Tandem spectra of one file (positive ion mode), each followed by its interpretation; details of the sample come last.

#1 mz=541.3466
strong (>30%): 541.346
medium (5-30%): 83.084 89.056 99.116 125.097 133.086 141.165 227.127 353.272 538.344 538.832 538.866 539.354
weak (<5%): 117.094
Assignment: By mass alone: 133.086 C6H13O3+, 99.116 C7H15+. Commonly read as 133.086 (polyethylene glycol unit), though other structures fit. Observed at 6.5 min.

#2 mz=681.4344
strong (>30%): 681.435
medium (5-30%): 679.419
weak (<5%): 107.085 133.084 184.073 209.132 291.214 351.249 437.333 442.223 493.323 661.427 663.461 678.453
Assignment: Losses from the precursor: HF to 661.427. By mass alone: 107.085 C8H11+. Observed at 6.5 min.

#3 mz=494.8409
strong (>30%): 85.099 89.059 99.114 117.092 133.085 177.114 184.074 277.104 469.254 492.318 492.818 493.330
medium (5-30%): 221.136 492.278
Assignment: By mass alone: 89.059 C4H9O2+. Commonly read as 89.059 (polyethylene glycol unit), though other structures fit. Observed at 6.5 min.

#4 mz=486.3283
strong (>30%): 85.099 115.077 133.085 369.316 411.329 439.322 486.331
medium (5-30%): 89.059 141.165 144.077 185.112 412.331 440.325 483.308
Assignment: Tentative composition C30H45O5+. The selected precursor is its M+1 isotope peak. Observed at 6.5 min.

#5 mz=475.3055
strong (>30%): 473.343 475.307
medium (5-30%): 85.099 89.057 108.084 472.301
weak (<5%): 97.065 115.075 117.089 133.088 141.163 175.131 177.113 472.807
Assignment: By mass alone: 141.163 C10H21+, 97.065 C6H9O+. Observed at 6.6 min.

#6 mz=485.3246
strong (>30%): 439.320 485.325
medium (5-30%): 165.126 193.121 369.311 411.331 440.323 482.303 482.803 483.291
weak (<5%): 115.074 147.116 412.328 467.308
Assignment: Tentative composition C30H45O5+. Observed at 6.6 min.

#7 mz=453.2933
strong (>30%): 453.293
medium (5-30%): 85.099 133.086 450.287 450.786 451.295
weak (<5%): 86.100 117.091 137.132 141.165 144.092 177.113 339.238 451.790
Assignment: By mass alone: 137.132 C10H17+, 133.086 C6H13O3+, 117.091 C6H13O2+. Commonly read as 133.086 (polyethylene glycol unit), though other structures fit. Observed at 6.6 min.

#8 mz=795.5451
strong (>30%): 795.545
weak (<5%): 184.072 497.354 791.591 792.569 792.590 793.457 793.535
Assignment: Tentative composition C39H80NaO14+. Another ion of the same compound would help confirm this. Observed at 6.6 min.

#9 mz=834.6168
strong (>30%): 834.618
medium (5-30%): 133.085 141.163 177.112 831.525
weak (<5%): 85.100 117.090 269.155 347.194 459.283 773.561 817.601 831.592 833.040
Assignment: Tentative composition C41H88NO15+. This scan alone may not settle the call. Observed at 6.6 min.

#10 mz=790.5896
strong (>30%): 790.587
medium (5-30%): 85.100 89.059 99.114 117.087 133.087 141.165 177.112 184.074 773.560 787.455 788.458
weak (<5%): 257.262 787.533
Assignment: Losses from the precursor: NH3 to 773.560. By mass alone: 89.059 C4H9O2+. Commonly read as 89.059 (polyethylene glycol unit), though other structures fit. Observed at 6.6 min.

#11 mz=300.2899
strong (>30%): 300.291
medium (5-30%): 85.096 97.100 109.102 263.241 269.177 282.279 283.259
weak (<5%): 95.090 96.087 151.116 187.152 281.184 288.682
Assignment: Losses from the precursor: H2O to 282.279. By mass alone: 97.100 C7H13+. Observed at 6.6 min.

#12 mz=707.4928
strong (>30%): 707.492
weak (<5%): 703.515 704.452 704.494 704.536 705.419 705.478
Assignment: Tentative composition C35H72NaO12+. Another ion of the same compound would help confirm this. Observed at 6.6 min.

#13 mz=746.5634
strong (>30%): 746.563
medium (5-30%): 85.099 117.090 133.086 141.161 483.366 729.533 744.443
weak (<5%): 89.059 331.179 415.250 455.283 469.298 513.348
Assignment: Tentative composition C37H80NO13+. This scan alone may not settle the call. Observed at 6.6 min.

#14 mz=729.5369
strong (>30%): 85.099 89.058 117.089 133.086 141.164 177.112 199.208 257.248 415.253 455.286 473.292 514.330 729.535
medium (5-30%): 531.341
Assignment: Tentative composition C37H77O13+. Observed at 6.6 min.

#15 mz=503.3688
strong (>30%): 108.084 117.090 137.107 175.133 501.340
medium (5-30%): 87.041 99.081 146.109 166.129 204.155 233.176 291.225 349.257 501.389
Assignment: By mass alone: 137.107 C8H13N2+. Observed at 6.6 min.

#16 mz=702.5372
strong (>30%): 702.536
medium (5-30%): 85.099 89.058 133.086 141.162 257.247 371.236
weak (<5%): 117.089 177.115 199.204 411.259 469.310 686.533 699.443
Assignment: Tentative composition C35H76NO12+. This scan alone may not settle the call. Observed at 6.6 min.

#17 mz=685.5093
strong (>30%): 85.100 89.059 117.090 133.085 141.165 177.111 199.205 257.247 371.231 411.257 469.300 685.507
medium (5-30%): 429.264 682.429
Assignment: Likely formula C35H72O12 ([M+H]+, ion C35H73O12+). Class: Organooxygen compounds. Observed at 6.6 min.
Fragment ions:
85.100 C6H13+
89.059 C4H9O2+
117.090 C6H13O2+
133.085 C6H13O3+
177.111 C8H17O4+
199.205 C13H27O+
257.247 C16H33O2+
411.257 C19H39O9+
469.300 C22H45O10+
685.507 C35H73O12+ (precursor)
Candidates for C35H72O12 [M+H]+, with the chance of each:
CCCCCCCCCCOCC(C)OCC(C)OCC(C)OCCOCCOCCOCCOCCOCCOCCOCCO (in silico) 0.21
something else 0.79

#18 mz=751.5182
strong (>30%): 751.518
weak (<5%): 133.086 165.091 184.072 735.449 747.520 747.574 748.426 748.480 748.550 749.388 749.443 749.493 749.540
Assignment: Ion formula C37H76NaO13+; adduct and structure open. Another ion of the same compound would help confirm this. Observed at 6.6 min.

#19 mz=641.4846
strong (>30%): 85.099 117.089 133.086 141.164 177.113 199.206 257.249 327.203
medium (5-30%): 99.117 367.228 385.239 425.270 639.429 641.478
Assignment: Tentative composition C33H69O11+. This scan alone may not settle the call. Observed at 6.6 min.

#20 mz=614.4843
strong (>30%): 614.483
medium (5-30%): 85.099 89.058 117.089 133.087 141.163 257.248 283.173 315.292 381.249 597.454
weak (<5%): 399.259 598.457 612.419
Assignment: Ion formula C31H68NO10+; adduct and structure open. Observed at 6.7 min.

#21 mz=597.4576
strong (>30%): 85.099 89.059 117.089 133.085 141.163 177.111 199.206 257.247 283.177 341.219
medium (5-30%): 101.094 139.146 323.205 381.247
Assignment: Likely formula C31H64O10 ([M+H]+, ion C31H65O10+). This scan alone may not settle the call. Observed at 6.7 min.
Fragment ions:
89.059 C4H9O2+
133.085 C6H13O3+
141.163 C10H21+
199.206 C13H27O+
257.247 C16H33O2+
323.205 C15H31O7+
381.247 C18H37O8+
Candidates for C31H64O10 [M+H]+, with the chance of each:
CCCCCCCCCCCCCOCCOCCOCCOCCOCCOCCOCCOCCOCCO 0.18
something else 0.82

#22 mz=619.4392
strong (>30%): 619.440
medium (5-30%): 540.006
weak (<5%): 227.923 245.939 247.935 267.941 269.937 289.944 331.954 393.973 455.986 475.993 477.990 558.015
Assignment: Tentative composition C31H64NaO10+. Another ion of the same compound would help confirm this. Observed at 6.7 min.

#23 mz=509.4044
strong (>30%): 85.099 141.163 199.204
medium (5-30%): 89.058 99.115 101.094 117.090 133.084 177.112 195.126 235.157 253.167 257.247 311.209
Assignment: Tentative composition C27H57O8+. This scan alone may not settle the call. Observed at 6.7 min.

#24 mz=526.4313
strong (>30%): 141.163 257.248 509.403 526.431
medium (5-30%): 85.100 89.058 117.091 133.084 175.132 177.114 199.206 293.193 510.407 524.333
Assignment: Tentative composition C27H60NO8+. Class: Organooxygen compounds. Observed at 6.7 min.
Fragment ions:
117.091 C6H13O2+
141.163 C10H21+
175.132 C9H19O3+
199.206 C13H27O+
257.248 C16H33O2+
509.403 C27H57O8+
526.431 C27H60NO8+ (precursor)

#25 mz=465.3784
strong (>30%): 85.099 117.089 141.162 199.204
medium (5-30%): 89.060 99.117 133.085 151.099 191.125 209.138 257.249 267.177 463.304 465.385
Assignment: Tentative composition C25H53O7+. This scan alone may not settle the call. Observed at 6.7 min.

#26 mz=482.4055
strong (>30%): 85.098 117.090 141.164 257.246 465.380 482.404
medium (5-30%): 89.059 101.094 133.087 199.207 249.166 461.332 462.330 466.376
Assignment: Tentative composition C25H56NO7+. Another ion of the same compound would help confirm this. Observed at 6.7 min.

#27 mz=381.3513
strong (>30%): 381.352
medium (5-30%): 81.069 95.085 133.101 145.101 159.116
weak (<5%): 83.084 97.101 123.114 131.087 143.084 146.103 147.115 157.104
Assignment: Ion formula C28H45+; adduct and structure open. This scan alone may not settle the call. Observed at 6.7 min.

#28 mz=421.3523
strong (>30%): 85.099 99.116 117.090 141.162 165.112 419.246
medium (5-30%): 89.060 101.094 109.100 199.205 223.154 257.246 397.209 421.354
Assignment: Tentative composition C23H49O6+. This scan alone may not settle the call. Observed at 6.7 min.

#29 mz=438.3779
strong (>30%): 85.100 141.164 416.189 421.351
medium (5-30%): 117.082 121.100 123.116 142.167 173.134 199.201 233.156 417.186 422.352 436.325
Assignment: Tentative composition C23H52NO6+. This scan alone may not settle the call. Some main peaks are unassigned, so the spectrum may be mixed. Observed at 6.7 min.
